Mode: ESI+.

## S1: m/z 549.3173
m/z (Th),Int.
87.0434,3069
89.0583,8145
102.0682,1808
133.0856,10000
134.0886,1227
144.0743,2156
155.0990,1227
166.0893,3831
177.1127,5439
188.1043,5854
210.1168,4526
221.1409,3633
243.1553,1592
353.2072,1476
By mass alone: 133.0856 C6H13O3+, 87.0434 C4H7O2+. Possible markers: 133.0856 (polyethylene glycol unit). Observed at 201 s.

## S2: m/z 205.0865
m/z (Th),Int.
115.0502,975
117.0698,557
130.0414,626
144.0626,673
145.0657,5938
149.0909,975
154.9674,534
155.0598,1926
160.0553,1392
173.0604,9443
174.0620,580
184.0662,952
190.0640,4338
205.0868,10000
Losses from the precursor: CH4O to 173.0604, C2H4O2 to 145.0657. Composition C12H13O3+; not identified further. This scan alone may not settle the call. Observed at 208 s.

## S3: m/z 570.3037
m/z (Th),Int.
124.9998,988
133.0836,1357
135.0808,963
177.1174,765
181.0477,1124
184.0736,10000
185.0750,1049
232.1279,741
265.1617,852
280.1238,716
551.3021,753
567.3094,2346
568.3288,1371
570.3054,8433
By mass alone: 135.0808 C9H11O+. Observed at 205 s.

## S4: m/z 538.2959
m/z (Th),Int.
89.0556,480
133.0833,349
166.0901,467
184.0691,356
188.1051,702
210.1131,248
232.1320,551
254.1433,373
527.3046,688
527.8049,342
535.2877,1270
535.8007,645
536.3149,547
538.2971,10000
Tentative composition C26H45NNaO9+. Another ion of the same compound would help confirm this. Observed at 199 s.

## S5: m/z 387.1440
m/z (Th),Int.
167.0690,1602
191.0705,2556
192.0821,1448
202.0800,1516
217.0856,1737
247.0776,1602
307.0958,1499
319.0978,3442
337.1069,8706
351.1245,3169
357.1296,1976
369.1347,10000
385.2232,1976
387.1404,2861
Assigned ions: 337.1069 C20H17O5+, 191.0705 C11H11O3+. Tentative composition C21H23O7+. Observed at 211 s.

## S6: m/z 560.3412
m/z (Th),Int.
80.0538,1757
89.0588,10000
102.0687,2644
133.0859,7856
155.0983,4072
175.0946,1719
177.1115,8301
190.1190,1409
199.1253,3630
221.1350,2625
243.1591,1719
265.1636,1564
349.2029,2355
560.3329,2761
Tentative composition C28H50NO10+. This scan alone may not settle the call. Estimated probability 0.87. Observed at 204 s.

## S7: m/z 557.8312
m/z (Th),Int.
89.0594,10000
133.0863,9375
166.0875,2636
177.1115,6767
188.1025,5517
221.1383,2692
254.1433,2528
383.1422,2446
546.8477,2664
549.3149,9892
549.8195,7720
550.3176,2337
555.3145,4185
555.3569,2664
By mass alone: 133.0863 C6H13O3+, 89.0594 C4H9O2+. Possible markers: 133.0863 (polyethylene glycol unit), 89.0594 (polyethylene glycol unit). Observed at 201 s.

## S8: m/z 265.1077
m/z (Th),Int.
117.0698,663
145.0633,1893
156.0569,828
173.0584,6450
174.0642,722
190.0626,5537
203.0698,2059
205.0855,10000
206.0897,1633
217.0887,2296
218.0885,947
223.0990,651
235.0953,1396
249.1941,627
Losses from the precursor: C2H4O2 to 205.0855. Composition C14H17O5+; not identified further. This scan alone may not settle the call. Estimated probability 0.97. Observed at 209 s.

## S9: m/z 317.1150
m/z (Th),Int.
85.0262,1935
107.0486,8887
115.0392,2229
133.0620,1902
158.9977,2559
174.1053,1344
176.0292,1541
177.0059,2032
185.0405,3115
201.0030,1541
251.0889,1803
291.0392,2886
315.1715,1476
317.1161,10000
By mass alone: 115.0392 C5H7O3+. Observed at 207 s.

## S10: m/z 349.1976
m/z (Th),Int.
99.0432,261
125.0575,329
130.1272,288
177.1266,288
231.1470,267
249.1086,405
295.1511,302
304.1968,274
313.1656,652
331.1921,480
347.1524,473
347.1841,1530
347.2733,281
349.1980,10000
Unassigned. Observed at 205 s.

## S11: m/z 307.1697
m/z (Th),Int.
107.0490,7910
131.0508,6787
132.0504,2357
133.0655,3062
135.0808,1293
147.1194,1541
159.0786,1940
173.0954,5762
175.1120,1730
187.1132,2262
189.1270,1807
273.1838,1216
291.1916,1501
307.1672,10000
Composition C21H23O2+; not identified further. Possibly formed in the source. Observed at 207 s.

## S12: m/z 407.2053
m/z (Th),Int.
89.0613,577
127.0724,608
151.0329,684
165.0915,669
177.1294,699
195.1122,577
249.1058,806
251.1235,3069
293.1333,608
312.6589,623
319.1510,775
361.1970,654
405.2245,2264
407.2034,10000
By mass alone: 165.0915 C10H13O2+. Observed at 211 s.

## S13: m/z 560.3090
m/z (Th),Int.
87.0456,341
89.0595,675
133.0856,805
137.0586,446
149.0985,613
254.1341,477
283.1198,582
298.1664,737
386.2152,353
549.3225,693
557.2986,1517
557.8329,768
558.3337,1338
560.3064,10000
By mass alone: 133.0856 C6H13O3+, 89.0595 C4H9O2+. Possible markers: 133.0856 (polyethylene glycol unit), 89.0595 (polyethylene glycol unit). Observed at 202 s.

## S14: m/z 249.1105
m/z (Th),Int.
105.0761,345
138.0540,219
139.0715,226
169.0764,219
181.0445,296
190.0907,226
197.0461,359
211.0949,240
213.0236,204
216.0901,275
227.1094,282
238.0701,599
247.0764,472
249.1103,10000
Tentative composition C12H18NaO4+. This scan alone may not settle the call. Observed at 210 s.

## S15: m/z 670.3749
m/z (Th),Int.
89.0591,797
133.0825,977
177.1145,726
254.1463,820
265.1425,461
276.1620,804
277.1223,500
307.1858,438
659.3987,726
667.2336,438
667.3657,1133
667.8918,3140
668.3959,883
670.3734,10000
Tentative composition C32H57NNaO12+. Another ion of the same compound would help confirm this. Observed at 212 s.

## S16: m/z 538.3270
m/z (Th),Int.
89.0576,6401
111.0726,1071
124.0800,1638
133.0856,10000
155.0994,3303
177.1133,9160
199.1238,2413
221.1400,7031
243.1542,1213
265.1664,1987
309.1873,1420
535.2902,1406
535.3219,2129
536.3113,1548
By mass alone: 133.0856 C6H13O3+. Possible markers: 133.0856 (polyethylene glycol unit). Observed at 201 s.

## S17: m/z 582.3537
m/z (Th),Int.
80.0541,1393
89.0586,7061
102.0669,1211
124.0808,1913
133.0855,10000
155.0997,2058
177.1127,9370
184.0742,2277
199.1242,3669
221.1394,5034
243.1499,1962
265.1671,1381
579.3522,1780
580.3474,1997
By mass alone: 133.0855 C6H13O3+. Possible markers: 133.0855 (polyethylene glycol unit). Observed at 205 s.

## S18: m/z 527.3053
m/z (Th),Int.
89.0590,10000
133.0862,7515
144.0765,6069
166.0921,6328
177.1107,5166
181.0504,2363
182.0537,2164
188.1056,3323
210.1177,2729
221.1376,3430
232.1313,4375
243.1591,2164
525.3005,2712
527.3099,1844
Tentative composition C24H47O12+. This scan alone may not settle the call. Observed at 199 s.

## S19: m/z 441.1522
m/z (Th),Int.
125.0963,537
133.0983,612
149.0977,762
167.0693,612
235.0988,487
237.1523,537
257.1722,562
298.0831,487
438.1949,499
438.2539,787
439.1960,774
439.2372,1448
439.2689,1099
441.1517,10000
Tentative composition C22H26NaO8+. This scan alone may not settle the call. Observed at 208 s.

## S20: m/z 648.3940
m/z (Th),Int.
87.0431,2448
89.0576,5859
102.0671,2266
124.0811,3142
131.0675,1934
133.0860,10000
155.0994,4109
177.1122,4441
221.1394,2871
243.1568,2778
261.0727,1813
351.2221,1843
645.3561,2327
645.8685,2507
Tentative composition C32H58NO12+. This scan alone may not settle the call. Observed at 212 s.

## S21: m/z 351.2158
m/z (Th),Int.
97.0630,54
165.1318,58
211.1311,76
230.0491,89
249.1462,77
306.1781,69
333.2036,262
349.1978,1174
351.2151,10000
Ion C18H32NaO5+, likely [M+Na]+ of C18H32O5; structure open. Observed at 215 s.

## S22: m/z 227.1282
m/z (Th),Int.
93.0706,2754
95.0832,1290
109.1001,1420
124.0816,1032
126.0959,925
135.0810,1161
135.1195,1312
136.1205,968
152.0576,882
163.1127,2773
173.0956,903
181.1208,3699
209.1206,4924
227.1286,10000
Losses from the precursor: 3 H2O to 173.0956, CH2O2 + H2O to 163.1127. Fragments: 173.0956 C12H13O+, 135.0810 C9H11O+, 109.1001 C8H13+, 93.0706 C7H9+. Tentative composition C12H19O4+. Possibly formed in the source. Observed at 210 s.

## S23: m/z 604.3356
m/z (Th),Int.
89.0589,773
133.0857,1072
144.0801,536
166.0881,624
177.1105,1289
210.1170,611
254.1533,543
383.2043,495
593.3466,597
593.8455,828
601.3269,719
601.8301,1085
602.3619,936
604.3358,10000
By mass alone: 144.0801 C10H10N+, 133.0857 C6H13O3+, 89.0589 C4H9O2+. Possible markers: 133.0857 (polyethylene glycol unit), 89.0589 (polyethylene glycol unit). Observed at 206 s.

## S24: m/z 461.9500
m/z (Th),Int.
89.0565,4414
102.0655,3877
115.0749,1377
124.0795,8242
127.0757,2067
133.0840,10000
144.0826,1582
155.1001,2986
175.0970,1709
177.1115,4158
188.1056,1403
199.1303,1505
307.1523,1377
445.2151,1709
By mass alone: 127.0757 C7H11O2+, 102.0655 C3H8N3O+. Observed at 215 s.

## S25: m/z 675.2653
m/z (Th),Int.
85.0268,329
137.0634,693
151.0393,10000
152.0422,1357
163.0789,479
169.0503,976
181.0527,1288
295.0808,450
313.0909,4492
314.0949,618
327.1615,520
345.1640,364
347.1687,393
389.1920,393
Tentative composition C34H43O14+. This scan alone may not settle the call. Estimated probability 0.85. Observed at 202 s.
Ranked candidates for C34H42O14 [M+H]+: COc1cc(CC(CO)C(CO)Cc2ccc(OC3OC(COC(=O)c4ccc(O)c(OC)c4)C(O)C(O)C3O)c(OC)c2)ccc1O 0.15; none of these 0.85

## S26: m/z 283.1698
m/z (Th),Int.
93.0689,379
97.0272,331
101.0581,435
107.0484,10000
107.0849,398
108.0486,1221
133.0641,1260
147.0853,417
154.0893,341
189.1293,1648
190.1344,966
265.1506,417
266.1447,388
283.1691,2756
Tentative composition C19H23O2+. This scan alone may not settle the call. Estimated probability 0.89. Observed at 207 s.
Ranked candidates: 4-[1-(4-hydroxyphenyl)-3-methylcyclohexyl]phenol, CC1CCCC(c2ccc(O)cc2)(c2ccc(O)cc2)C1 as [M+H]+ 0.04; Centrolobol, Oc1ccc(CCCCC(O)CCc2ccc(O)cc2)cc1 as [M+H-H2O]+ 0.03; 4-[1-(4-hydroxyphenyl)-4-methylcyclohexyl]phenol, CC1CCC(c2ccc(O)cc2)(c2ccc(O)cc2)CC1 as [M+H]+ 0.03; none of these 0.90

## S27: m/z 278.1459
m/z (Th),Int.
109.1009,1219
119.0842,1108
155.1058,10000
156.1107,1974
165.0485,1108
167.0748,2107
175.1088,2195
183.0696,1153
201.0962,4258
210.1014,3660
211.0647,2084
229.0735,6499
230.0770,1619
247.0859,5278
By mass alone: 109.1009 C8H13+. Observed at 212 s.

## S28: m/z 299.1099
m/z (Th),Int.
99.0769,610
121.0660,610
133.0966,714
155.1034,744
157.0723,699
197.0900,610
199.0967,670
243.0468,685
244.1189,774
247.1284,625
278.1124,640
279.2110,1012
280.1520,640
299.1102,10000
Losses from the precursor: C4H8 to 243.0468. Tentative composition C12H20NaO7+. This scan alone may not settle the call. Observed at 216 s.

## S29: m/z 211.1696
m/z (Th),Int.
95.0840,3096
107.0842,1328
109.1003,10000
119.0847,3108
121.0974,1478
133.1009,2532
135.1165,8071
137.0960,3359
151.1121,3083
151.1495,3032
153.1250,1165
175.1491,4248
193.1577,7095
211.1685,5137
Losses from the precursor: H2O to 193.1577, 2 H2O to 175.1491. Ion C13H23O2+, likely [M+H]+ of C13H22O2; structure open. Estimated probability 0.81. Observed at 204 s.
